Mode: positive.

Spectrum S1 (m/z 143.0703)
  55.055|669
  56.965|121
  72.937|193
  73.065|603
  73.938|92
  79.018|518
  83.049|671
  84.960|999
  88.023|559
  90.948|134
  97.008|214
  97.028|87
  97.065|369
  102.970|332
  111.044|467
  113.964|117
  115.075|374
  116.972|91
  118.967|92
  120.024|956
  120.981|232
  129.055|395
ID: Ion formula probably C7H11O3+. The call may need more than this one scan. It comes off at 3.4 min.
Ranked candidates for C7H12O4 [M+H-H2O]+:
- Methyl hexanedioate, COC(=O)CCCCC(=O)O (28%)
- not listed (72%)

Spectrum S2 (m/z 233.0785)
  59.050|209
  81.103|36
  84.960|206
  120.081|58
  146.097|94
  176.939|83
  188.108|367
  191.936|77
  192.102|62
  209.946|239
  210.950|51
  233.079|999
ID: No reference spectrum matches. No formula scored well. It comes off at 3.4 min.

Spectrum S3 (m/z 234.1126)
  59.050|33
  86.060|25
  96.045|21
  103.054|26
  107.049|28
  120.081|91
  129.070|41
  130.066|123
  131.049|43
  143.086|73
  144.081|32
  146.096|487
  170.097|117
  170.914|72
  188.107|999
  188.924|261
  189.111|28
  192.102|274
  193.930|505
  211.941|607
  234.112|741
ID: [M+H]+ of C13H15NO3; best candidate, uncertain: 2-[[(E)-3-oxobut-1-enyl]amino]-3-phenylpropanoic acid, CC(=O)C=CNC(Cc1ccccc1)C(=O)O. It comes off at 3.5 min.
Ranked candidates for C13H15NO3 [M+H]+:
- 2-[[(E)-3-oxobut-1-enyl]amino]-3-phenylpropanoic acid, CC(=O)C=CNC(Cc1ccccc1)C(=O)O (53%)
- not listed (47%)

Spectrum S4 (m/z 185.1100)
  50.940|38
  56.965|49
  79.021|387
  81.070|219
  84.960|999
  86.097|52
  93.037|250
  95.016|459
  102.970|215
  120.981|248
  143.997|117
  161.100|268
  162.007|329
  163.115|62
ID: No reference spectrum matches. No formula scored well. It comes off at 3.5 min.

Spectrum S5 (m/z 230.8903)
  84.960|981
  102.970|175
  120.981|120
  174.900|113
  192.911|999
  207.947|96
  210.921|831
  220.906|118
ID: Likely inorganic or metal-containing ion. It comes off at 3.6 min.

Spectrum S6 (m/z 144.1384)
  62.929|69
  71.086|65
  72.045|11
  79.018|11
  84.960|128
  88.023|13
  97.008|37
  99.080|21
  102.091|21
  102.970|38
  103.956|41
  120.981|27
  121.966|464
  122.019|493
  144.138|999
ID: Ion formula C8H18NO+; adduct and structure open. Some main peaks are unassigned, so the spectrum may be mixed. It comes off at 3.7 min.

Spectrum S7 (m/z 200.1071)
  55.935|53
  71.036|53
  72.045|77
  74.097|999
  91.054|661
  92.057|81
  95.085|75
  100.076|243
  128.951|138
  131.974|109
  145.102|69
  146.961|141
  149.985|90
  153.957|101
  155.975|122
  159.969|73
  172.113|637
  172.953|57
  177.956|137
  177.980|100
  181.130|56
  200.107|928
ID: Ion formula C13H14NO+; adduct and structure open. It comes off at 3.7 min.

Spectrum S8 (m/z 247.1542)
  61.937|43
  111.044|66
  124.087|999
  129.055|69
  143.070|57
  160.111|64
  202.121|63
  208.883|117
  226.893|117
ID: Ion formula C12H23O5+; adduct and structure open. Another ion of the same compound would help confirm this. It comes off at 4.1 min.

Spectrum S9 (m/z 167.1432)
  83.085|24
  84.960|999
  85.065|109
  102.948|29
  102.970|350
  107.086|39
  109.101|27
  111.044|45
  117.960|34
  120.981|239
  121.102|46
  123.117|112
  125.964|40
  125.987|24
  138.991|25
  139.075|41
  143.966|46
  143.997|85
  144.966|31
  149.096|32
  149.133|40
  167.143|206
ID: Likely formula C11H18O ([M+H]+, ion C11H19O+). Some main peaks are unassigned, so the spectrum may be mixed. It comes off at 4.2 min.

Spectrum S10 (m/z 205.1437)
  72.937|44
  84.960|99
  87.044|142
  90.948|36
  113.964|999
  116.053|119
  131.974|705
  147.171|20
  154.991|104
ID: Likely inorganic or metal-containing ion. It comes off at 4.2 min.

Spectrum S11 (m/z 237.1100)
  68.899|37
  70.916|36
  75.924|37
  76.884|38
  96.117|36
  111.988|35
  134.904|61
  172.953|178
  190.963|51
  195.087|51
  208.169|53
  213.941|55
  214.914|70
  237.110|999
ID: Ion formula C11H18NaO4+; adduct and structure open. Another ion of the same compound would help confirm this. It comes off at 4.2 min.

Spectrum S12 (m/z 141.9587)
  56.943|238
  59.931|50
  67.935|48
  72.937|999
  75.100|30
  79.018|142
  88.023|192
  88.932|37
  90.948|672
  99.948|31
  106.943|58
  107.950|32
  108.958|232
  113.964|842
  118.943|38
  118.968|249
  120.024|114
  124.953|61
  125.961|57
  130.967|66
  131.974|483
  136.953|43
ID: Likely inorganic or metal-containing ion. It comes off at 4.3 min.

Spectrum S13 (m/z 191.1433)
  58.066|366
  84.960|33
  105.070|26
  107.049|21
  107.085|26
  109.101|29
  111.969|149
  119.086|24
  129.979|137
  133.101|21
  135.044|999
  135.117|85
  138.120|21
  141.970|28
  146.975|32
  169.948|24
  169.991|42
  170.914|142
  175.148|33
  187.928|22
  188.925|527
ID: Ion formula probably C13H19O+. The call may need more than this one scan. Some main peaks are unassigned, so the spectrum may be mixed. It comes off at 4.4 min.

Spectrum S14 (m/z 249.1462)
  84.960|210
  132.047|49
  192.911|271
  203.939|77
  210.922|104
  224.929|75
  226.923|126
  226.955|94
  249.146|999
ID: Ion formula probably C13H22NaO3+. Another ion of the same compound would help confirm this. It comes off at 4.4 min.

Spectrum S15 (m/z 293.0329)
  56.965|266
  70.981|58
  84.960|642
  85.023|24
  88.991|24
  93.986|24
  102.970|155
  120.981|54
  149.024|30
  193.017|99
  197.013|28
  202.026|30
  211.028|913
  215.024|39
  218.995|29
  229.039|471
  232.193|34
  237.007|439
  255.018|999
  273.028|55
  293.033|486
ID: Likely calcium adduct ion: CaC12H13O6+. It comes off at 4.5 min.

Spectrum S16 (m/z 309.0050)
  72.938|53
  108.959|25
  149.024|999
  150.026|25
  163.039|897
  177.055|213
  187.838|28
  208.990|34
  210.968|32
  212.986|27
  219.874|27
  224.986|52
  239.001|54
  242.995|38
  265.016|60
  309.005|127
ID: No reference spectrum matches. Candidate ion formulas, none certain: C11H10NaO7S+ (score 0.10, explains 72%). It comes off at 4.5 min.

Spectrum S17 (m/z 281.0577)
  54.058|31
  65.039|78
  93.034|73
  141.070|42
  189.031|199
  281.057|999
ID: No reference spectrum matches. Candidate ion formulas, none certain: C14H14ClO4+ (score 0.20, explains 87%). It comes off at 4.5 min.

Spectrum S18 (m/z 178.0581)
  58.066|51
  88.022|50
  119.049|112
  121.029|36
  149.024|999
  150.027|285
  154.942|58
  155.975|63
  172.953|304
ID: Likely formula C10H8O3 ([M+H]+, ion C10H9O3+). What was isolated is the M+1 isotope of that ion. It comes off at 4.5 min.

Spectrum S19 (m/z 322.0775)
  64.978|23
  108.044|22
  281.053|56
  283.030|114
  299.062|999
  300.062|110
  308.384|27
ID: Likely siloxane background ion. It comes off at 4.8 min.

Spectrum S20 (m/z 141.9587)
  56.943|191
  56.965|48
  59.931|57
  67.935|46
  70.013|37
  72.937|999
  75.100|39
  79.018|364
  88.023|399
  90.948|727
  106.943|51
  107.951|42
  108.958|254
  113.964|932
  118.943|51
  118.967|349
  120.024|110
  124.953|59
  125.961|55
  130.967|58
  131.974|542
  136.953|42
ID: Likely inorganic or metal-containing ion. It comes off at 4.8 min.

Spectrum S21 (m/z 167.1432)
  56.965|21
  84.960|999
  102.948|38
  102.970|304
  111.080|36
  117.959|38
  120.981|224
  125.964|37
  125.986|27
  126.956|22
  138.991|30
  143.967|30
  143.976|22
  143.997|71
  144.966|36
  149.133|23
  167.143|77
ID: Ion formula probably C11H19O+. The call may need more than this one scan. Some main peaks are unassigned, so the spectrum may be mixed. It comes off at 4.8 min.

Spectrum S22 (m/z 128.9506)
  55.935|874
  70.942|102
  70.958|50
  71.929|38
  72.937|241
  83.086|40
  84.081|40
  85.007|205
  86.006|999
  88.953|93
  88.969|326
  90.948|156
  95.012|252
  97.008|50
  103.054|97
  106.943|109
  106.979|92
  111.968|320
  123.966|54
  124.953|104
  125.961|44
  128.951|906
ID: Likely inorganic or metal-containing ion. It comes off at 4.9 min.

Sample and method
Instrument: Q Exactive
Material: cholic acid conjugated with Phe
Run type: standard
Method: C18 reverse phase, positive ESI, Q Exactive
Data set: ONR Primary Bile acids
